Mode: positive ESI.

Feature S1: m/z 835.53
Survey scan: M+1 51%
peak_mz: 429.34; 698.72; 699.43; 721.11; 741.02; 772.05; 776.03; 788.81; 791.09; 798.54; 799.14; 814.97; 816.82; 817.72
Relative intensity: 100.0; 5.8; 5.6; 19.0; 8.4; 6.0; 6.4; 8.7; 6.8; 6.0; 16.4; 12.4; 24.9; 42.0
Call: Best ion formula, uncertain: C48H76NaO10+. This spectrum alone may not be enough to confirm it. Observed at 57.1 min. Collision energy 35.

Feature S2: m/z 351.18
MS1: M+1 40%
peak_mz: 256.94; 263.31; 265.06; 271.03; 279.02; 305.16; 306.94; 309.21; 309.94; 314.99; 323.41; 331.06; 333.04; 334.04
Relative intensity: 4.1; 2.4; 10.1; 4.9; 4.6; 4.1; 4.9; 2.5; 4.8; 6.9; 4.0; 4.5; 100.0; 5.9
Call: Best ion formula, uncertain: C17H28NaO6+. This spectrum alone may not be enough to confirm it. Observed at 52.7 min. Collision energy 35.

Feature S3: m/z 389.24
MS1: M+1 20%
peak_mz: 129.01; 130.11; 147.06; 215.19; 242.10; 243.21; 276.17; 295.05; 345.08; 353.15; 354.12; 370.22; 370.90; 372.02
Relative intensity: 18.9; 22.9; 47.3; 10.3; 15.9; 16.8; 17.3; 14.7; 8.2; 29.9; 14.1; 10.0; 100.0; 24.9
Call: Best ion formula, uncertain: C17H33N4O6+. This spectrum alone may not be enough to confirm it. Observed at 21.9 min. Collision energy 35.

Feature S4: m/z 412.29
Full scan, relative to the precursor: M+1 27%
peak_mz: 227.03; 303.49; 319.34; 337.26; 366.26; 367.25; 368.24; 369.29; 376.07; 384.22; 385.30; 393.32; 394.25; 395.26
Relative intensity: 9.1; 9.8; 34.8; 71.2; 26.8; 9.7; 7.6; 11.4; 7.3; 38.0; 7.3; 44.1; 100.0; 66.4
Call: Best ion formula, uncertain: C26H38NO3+. This spectrum alone may not be enough to confirm it. Observed at 58.4 min. Collision energy 35.

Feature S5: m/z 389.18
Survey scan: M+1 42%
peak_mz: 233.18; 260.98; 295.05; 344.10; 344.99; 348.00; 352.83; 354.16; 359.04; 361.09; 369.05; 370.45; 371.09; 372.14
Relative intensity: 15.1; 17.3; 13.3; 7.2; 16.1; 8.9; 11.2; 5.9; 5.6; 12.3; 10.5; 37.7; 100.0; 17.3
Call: Best ion formula, uncertain: C19H25N4O5+. This spectrum alone may not be enough to confirm it. Observed at 33.9 min. Collision energy 35.

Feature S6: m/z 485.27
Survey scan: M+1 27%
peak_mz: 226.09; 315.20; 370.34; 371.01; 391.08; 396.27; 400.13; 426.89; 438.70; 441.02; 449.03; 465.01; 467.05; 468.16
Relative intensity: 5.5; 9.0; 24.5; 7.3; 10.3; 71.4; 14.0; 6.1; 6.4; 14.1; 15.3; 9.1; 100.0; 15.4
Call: Best ion formula, uncertain: C21H37N6O7+. This spectrum alone may not be enough to confirm it. Observed at 31.9 min. Collision energy 35.

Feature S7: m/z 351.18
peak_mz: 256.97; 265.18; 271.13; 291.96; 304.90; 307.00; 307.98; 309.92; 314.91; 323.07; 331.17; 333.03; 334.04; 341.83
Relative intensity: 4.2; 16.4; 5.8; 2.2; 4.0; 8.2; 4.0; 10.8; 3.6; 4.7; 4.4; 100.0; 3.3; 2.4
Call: Best ion formula, uncertain: C19H27O6+. This spectrum alone may not be enough to confirm it. Observed at 52.1 min. Collision energy 35.

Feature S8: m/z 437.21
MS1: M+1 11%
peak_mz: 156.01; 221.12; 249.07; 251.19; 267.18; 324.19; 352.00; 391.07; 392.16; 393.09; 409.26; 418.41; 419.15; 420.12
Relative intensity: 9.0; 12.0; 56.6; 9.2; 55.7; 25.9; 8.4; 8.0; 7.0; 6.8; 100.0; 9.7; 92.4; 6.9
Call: Best ion formula, uncertain: C21H34NaO8+. This spectrum alone may not be enough to confirm it. Observed at 47.7 min. Collision energy 35.

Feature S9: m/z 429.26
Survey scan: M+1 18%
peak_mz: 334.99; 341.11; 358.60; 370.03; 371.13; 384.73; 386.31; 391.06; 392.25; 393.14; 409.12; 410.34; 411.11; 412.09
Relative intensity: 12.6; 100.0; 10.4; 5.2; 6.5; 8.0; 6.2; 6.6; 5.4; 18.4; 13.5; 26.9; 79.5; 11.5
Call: Best ion formula, uncertain: C24H38NaO5+. This spectrum alone may not be enough to confirm it. Observed at 56.7 min. Collision energy 35.

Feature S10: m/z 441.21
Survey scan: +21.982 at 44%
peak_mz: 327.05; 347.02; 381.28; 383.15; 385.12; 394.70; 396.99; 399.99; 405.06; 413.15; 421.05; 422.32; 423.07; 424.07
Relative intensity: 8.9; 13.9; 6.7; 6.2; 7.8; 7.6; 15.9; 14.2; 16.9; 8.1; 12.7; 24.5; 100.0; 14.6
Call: Best ion formula, uncertain: C20H34NaO9+. This spectrum alone may not be enough to confirm it. Observed at 53.6 min. Collision energy 35.

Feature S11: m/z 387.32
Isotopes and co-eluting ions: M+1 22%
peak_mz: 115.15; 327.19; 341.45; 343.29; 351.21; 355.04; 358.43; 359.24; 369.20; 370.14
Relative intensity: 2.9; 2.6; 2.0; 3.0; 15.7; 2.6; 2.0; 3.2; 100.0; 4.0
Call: Best ion formula, uncertain: C21H43N2O4+. This spectrum alone may not be enough to confirm it. Observed at 58.2 min. Collision energy 35.

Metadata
Organism: Homo sapiens
Acquired on: Thermo LTQ XL
Fraction: gel slice 10
Method: gel loaded with 175ug_Peptide
Treatment: exercise on treadmill
Material: sweat
This injection: chromatography: Reversed phase; Easy-Spray PepMap 50µm x 150µm, 100Å, 2µm
Study: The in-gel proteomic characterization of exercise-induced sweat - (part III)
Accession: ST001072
